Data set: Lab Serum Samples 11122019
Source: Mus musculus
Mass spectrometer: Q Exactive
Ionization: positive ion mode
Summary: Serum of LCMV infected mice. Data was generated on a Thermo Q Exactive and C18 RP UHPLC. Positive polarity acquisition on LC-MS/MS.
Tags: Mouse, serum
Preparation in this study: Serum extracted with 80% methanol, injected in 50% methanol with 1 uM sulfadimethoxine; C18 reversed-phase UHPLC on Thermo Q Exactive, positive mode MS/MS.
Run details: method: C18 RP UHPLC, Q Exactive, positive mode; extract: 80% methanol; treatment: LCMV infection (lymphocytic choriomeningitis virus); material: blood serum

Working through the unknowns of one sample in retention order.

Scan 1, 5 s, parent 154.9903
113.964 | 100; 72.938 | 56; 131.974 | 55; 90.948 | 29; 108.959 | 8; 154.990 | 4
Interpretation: Reads as inorganic or metal-containing ion.

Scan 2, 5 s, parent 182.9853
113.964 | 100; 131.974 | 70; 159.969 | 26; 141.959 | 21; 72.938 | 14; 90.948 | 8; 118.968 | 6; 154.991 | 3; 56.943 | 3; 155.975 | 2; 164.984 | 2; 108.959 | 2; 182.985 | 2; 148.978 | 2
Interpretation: Reads as inorganic or metal-containing ion.

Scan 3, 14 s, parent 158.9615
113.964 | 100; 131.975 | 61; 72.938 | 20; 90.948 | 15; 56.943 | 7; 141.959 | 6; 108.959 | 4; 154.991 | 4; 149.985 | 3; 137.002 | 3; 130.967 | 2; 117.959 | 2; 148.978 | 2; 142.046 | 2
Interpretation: Reads as inorganic or metal-containing ion.

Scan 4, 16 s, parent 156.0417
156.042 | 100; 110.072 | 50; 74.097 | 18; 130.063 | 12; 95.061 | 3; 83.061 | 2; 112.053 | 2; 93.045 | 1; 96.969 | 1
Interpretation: Not annotated.

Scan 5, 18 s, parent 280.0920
221.019 | 100 <C5H11NaO6P+ (piece *CCOP(=O)([O-])OCC(O)CO)>; 104.107 | 80 <C5H14NO+ choline>; 280.092 | 36 <C8H20NNaO6P+ precursor>; 162.050 | 19; 86.097 | 18 <C5H12N+>; 164.030 | 12; 120.004 | 4; 262.129 | 2; 220.068 | 2; 62.982 | 2; 162.014 | 2; 176.993 | 1; 216.123 | 1; 80.948 | 1
Interpretation: Likely Glycero-3-phosphocholine, C[N+](C)(C)CCOP(=O)([O-])OCC(O)CO (C8H20NO6P, [M+Na]+).
Candidates for C8H20NO6P [M+Na]+, with the chance of each: Glycero-3-phosphocholine, C[N+](C)(C)CCOP(=O)([O-])OCC(O)CO, p=0.85 | beta-glycerylphosphocholine, C[N+](C)(C)CCOP(=O)([O-])OC(CO)CO, p=0.03 | none of these, p=0.12

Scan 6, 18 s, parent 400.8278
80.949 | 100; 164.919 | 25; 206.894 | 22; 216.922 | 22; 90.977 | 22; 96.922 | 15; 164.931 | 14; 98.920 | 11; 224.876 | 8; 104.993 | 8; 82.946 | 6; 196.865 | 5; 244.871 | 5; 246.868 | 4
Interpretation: Reads as inorganic or metal-containing ion.

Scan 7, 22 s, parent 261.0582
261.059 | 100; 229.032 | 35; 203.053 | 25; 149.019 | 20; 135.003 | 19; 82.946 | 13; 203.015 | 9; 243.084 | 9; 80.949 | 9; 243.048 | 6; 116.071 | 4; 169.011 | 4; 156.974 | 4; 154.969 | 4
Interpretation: Likely formula C8H14O8 ([M+Na]+, ion C8H14NaO8+).

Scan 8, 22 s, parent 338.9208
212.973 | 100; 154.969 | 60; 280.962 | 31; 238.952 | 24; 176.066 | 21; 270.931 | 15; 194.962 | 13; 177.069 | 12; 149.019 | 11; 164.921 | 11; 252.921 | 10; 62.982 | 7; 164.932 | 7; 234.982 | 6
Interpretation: Reads as inorganic or metal-containing ion.

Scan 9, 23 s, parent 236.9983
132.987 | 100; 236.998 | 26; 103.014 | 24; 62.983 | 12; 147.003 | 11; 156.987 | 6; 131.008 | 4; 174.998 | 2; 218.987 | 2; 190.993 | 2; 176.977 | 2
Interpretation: Reads as inorganic or metal-containing ion. This scan alone may not settle the call.

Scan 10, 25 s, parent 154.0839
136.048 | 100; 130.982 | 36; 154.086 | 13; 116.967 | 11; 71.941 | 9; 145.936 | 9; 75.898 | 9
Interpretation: Composition C6H13NNaO2+; not identified further. Another ion of the same compound would help confirm this.

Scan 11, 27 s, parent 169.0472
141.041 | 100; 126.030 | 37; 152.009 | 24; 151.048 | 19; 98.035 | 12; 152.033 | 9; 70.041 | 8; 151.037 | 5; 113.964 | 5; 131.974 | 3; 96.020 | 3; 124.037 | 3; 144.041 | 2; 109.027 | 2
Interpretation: Low-mass fragments fit 98.035 C3H4N3O+, 70.041 C2H4N3+.

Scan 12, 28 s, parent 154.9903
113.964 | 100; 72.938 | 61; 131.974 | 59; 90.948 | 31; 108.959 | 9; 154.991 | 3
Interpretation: Reads as inorganic or metal-containing ion.

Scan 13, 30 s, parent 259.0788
199.022 | 100 <C6H8NaO6+ (C3H8O lost)>; 163.000 | 58; 259.079 | 31 <C9H16NaO7+ precursor>; 181.011 | 13; 172.943 | 12; 190.954 | 9; 96.991 | 4 <C2H2NaO3+>; 157.011 | 4; 56.966 | 3; 110.992 | 3; 63.983 | 3; 69.952 | 3
Interpretation: Likely formula C9H16O7 ([M+Na]+, ion C9H16NaO7+). This scan alone may not settle the call.

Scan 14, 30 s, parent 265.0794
265.080 | 100 <C10H14N2NaO5+ precursor>; 149.032 | 95 <C5H6N2NaO2+>; 139.037 | 10 <C5H8NaO3+>; 142.939 | 3; 162.992 | 3; 164.922 | 3; 122.071 | 2; 241.877 | 2; 73.104 | 2
Interpretation: Likely Thymidine, Cc1cn(C2CC(O)C(CO)O2)c(=O)[nH]c1=O (C10H14N2O5, [M+Na]+).
Candidates for C10H14N2O5 [M+Na]+, with the chance of each: Thymidine, Cc1cn(C2CC(O)C(CO)O2)c(=O)[nH]c1=O, p=0.76 | none of these, p=0.24

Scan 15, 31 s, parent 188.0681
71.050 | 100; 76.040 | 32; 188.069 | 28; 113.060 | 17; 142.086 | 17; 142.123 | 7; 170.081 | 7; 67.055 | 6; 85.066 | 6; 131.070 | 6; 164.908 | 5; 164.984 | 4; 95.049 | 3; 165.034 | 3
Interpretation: Low-mass fragments fit 131.070 C6H11O3+, 113.060 C6H9O2+, 85.066 C5H9O+, 76.040 C2H6NO2+, 71.050 C4H7O+, 67.055 C5H7+.

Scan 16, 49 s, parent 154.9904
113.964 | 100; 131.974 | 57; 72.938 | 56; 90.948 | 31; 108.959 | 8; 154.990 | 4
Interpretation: Reads as inorganic or metal-containing ion.

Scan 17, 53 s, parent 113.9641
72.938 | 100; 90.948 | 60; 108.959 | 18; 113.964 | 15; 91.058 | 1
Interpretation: Likely iron adduct ion: FeC2H4NO+.

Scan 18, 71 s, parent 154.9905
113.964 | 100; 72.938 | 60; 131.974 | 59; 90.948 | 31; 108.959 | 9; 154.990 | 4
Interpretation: Reads as inorganic or metal-containing ion.

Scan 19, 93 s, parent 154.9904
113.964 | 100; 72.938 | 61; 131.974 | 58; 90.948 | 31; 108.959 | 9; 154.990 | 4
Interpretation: Reads as inorganic or metal-containing ion.

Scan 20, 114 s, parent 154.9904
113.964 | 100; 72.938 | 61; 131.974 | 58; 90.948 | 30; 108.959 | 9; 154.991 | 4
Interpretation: Reads as inorganic or metal-containing ion.

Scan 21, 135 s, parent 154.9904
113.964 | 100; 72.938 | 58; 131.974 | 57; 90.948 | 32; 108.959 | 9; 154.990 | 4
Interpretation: Reads as inorganic or metal-containing ion.

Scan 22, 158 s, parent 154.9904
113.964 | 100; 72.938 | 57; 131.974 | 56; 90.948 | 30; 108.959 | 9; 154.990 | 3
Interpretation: Reads as inorganic or metal-containing ion.

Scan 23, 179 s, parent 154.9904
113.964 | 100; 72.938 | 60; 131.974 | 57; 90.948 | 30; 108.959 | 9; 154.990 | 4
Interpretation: Reads as inorganic or metal-containing ion.

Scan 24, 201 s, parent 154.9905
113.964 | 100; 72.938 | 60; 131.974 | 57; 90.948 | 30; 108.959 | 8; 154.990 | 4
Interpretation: Reads as inorganic or metal-containing ion.

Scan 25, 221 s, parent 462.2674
126.022 | 100 <C2H8NO3S+>; 462.267 | 50 <C26H40NO4S+ precursor>; 337.253 | 46 <C24H33O+>; 159.117 | 39 <C12H15+>; 161.133 | 33 <C12H17+>; 319.242 | 29; 208.064 | 28 <C7H14NO4S+>; 199.148 | 25 <C15H19+>; 213.164 | 19 <C16H21+>; 185.133 | 18 <C14H17+>; 147.117 | 15 <C11H15+>; 175.148 | 15 <C13H19+>; 209.133 | 14 <C16H17+>; 145.101 | 14 <C11H13+>
Interpretation: Tentative composition C26H40NO4S+.

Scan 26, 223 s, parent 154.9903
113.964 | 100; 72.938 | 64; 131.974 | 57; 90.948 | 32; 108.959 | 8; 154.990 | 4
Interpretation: Reads as inorganic or metal-containing ion.

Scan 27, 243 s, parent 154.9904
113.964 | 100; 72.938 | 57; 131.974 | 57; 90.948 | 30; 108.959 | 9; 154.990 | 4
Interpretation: Reads as inorganic or metal-containing ion.

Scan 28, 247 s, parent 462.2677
126.022 | 100 <C2H8NO3S+>; 337.252 | 72; 462.267 | 59 <C26H40NO4S+ precursor>; 319.242 | 47; 209.133 | 43 <C16H17+>; 227.143 | 35 <C16H19O+>; 208.064 | 26 <C7H14NO4S+>; 199.148 | 24 <C15H19+>; 159.117 | 20 <C12H15+>; 213.164 | 19 <C16H21+>; 227.179 | 16; 185.133 | 14 <C14H17+>; 107.086 | 14 <C8H11+>; 211.148 | 12 <C16H19+>
Interpretation: Tentative composition C26H40NO4S+. May be an in-source fragment.

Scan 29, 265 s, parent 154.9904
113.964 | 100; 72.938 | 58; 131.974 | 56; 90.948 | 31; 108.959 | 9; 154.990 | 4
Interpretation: Reads as inorganic or metal-containing ion.
